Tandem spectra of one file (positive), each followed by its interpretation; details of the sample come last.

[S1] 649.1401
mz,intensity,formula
245.0630,2,
347.0947,69,C12H20NaO10+
649.1372,100,C27H30NaO17+ (precursor)
-> Best ion formula, uncertain: C27H30NaO17+. Estimated probability 0.54. Observed at 478 s.

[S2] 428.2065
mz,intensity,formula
86.0969,3,
104.1073,67,C5H14NO+
184.0732,100,C5H15NO4P+
323.2007,6,
329.0777,4,
410.1936,14,C17H33NO8P+ (loss of H2O)
428.2043,33,C17H35NO9P+ (precursor)
-> Probably LPC 9:1;O2, C17H34NO9P, as [M+H]+. Estimated probability 0.76. Observed at 472 s.

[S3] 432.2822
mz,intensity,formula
87.0445,4,C4H7O2+
89.0602,84,C4H9O2+
133.0859,100,C6H13O3+
177.1120,29,C8H17O4+
221.1382,4,
415.2534,11,C18H39O10+ (loss of NH3)
-> Likely Nonaethylene glycol, OCCOCCOCCOCCOCCOCCOCCOCCOCCO (C18H38O10, [M+NH4]+). Likely class: Organooxygen compounds. Estimated probability 0.88. Observed at 468 s.
Candidates for C18H38O10 [M+NH4]+, with the chance of each: Nonaethylene glycol, OCCOCCOCCOCCOCCOCCOCCOCCOCCO: 88%; something else: 12%

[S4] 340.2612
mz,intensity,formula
209.1647,13,C12H21N2O+
227.1752,12,C12H23N2O2+
322.2487,88,C18H32N3O2+ (loss of H2O)
340.2592,100,C18H34N3O3+ (precursor)
-> Likely O=C1CCCCCNC(=O)CCCCCNC(=O)CCCCCN1 (C18H33N3O3, [M+H]+). Likely class: Lactams. Estimated probability 0.75. Observed at 463 s.
Candidates for C18H33N3O3 [M+H]+, with the chance of each: O=C1CCCCCNC(=O)CCCCCNC(=O)CCCCCN1: 75%; something else: 25%

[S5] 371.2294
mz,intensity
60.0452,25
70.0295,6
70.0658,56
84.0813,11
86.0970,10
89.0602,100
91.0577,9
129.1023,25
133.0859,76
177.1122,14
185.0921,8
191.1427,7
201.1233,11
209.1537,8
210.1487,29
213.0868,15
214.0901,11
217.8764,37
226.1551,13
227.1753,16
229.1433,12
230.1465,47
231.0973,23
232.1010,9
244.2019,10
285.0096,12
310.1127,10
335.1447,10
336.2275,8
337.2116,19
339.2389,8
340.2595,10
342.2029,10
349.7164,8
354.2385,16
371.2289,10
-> Fragments with one fitting formula: 89.0602 C4H9O2+, 86.0970 C5H12N+, 84.0813 C5H10N+, 70.0658 C4H8N+, 70.0295 C3H4NO+, 60.0452 C2H6NO+. Commonly read as 89.0602 (polyethylene glycol unit), 70.0658 (proline immonium), though other structures fit. Tentative formulas, best first: C17H31N4O5+, score 0.17. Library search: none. Observed at 458 s.

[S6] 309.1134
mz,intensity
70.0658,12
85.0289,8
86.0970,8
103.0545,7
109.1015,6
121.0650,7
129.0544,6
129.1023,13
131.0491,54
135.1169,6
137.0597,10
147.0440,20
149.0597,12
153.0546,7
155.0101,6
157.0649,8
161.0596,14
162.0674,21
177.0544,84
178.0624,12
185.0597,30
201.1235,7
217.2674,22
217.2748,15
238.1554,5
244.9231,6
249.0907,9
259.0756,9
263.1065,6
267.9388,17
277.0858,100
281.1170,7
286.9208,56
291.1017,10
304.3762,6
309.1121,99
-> Fragments with one fitting formula: 121.0650 C8H9O+, 109.1015 C8H13+, 103.0545 C8H7+, 86.0970 C5H12N+, 85.0289 C4H5O2+, 70.0658 C4H8N+. No formula scored well. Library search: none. Observed at 447 s.

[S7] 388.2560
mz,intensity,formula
89.0602,92,C4H9O2+
133.0860,100,C6H13O3+
137.0597,3,
177.1121,33,C8H17O4+
215.0992,17,
221.1381,4,
283.1752,5,C12H27O7+
309.1118,5,
327.2014,4,C14H31O8+ (loss of C2H7NO)
371.2273,23,C16H35O9+ (loss of NH3)
-> Likely Octaethylene glycol, OCCOCCOCCOCCOCCOCCOCCOCCO (C16H34O9, [M+NH4]+). Likely class: Organooxygen compounds. Estimated probability 0.89. Observed at 454 s.
Candidates for C16H34O9 [M+NH4]+, with the chance of each: Octaethylene glycol, OCCOCCOCCOCCOCCOCCOCCOCCO: 89%; something else: 11%

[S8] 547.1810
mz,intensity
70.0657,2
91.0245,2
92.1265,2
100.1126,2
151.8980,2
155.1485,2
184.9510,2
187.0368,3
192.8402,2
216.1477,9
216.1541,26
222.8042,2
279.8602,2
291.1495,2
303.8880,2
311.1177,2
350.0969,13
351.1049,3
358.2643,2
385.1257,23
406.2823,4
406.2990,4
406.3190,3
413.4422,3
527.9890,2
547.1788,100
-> Fragments with one fitting formula: 100.1126 C6H14N+, 70.0657 C4H8N+. No formula scored well. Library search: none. Observed at 448 s.

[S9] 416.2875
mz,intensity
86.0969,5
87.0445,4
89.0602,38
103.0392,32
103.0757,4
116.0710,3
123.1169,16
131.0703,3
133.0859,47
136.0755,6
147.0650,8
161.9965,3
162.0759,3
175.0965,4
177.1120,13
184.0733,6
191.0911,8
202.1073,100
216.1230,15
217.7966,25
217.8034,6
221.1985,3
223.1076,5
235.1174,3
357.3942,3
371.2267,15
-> Fragments with one fitting formula: 123.1169 C9H15+, 103.0392 C4H7O3+, 89.0602 C4H9O2+. Commonly read as 89.0602 (polyethylene glycol unit), though other structures fit. No formula scored well. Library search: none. Observed at 457 s.

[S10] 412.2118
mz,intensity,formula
86.0970,4,
104.1073,79,C5H14NO+
145.0495,3,
184.0733,100,C5H15NO4P+
229.1433,4,
394.1987,10,C17H33NO7P+ (loss of H2O)
412.2094,30,C17H35NO8P+ (precursor)
-> A weak lead: LPC 9:1;O, C17H34NO8P, [M+H]+. Estimated probability 0.73. Observed at 485 s.

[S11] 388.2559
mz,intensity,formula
70.0658,5,
86.0969,3,
89.0602,77,C4H9O2+
91.0758,3,
107.0707,3,
121.0649,3,
129.1022,4,
133.0860,100,C6H13O3+
137.0597,4,C8H9O2+
161.0595,4,
177.1120,28,C8H17O4+
191.1428,3,
209.0805,5,C11H13O4+
221.1380,4,
264.1597,5,
267.1703,6,
285.1807,9,
291.1700,6,
301.1756,12,
306.1812,6,
307.1657,5,
309.1117,4,
313.1753,5,
324.1914,7,
325.1754,7,
327.1911,10,
330.9473,3,
334.1761,6,
352.1866,16,
361.9565,3,
365.0661,5,
370.1971,13,
371.1808,11,
371.2274,23,C16H35O9+ (loss of NH3)
-> Likely Octaethylene glycol, OCCOCCOCCOCCOCCOCCOCCOCCO (C16H34O9, [M+NH4]+). Likely class: Organooxygen compounds. Estimated probability 0.85. Observed at 462 s.
Candidates for C16H34O9 [M+NH4]+, with the chance of each: Octaethylene glycol, OCCOCCOCCOCCOCCOCCOCCOCCO: 85%; something else: 15%

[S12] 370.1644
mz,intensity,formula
60.0451,4,
62.0608,10,C2H8NO+
70.0657,6,C4H8N+
109.1015,5,C8H13+
129.1022,4,
155.0104,7,C3H8O5P+
173.1171,13,C9H17O3+
180.1382,5,C11H18NO+
198.1488,5,C11H20NO2+
229.1434,100,C12H21O4+
231.0975,3,
309.1097,24,C12H22O7P+ (loss of C2H7NO)
334.1412,11,C14H25NO6P+ (loss of 2 H2O)
352.1519,20,C14H27NO7P+ (loss of H2O)
-> A weak lead: LPE 9:1;O, C14H28NO8P, [M+H]+. Estimated probability 0.89. Observed at 459 s.

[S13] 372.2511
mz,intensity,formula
128.0707,6,C6H10NO2+
209.1648,3,
210.1488,100,C12H20NO2+
227.1752,16,C12H23N2O2+
228.1594,40,C12H22NO3+
245.1859,13,C12H25N2O3+
336.2280,5,C18H30N3O3+ (loss of 2 H2O)
337.2119,56,C18H29N2O4+ (loss of H2O + NH3)
354.2385,21,C18H32N3O4+ (loss of H2O)
355.2225,25,C18H31N2O5+ (loss of NH3)
372.2490,14,C18H34N3O5+ (precursor)
-> C18H34N3O5+; most likely C18H33N3O5 as [M+H]+. No structure assigned. Estimated probability 0.79. Observed at 463 s.

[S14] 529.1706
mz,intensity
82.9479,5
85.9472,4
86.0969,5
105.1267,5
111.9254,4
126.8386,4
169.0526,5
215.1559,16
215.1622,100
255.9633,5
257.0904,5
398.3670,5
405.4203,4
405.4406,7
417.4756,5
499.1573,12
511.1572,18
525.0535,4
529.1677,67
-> Fragments with one fitting formula: 86.0969 C5H12N+. Tentative formulas, best first: C26H24F3N4O5+, score 0.22. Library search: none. Observed at 467 s.

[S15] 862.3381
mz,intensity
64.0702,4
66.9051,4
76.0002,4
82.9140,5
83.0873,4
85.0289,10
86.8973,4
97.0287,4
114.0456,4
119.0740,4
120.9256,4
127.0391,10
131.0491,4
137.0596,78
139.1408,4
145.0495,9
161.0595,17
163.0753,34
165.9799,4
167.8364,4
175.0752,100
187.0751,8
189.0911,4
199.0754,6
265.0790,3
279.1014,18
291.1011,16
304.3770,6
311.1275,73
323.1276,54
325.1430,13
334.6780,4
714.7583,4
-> Fragments with one fitting formula: 127.0391 C6H7O3+, 85.0289 C4H5O2+. No formula scored well. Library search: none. Observed at 479 s.

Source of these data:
Sample origin: Euploea core
MS platform: Q Exactive
Study design: Untargeted metabolomics of a gut segment (midgut, MG1) from the butterfly Euploea core.
Data set: Euploeacore ECMG1gutsegment untargeted mzxml
MassIVE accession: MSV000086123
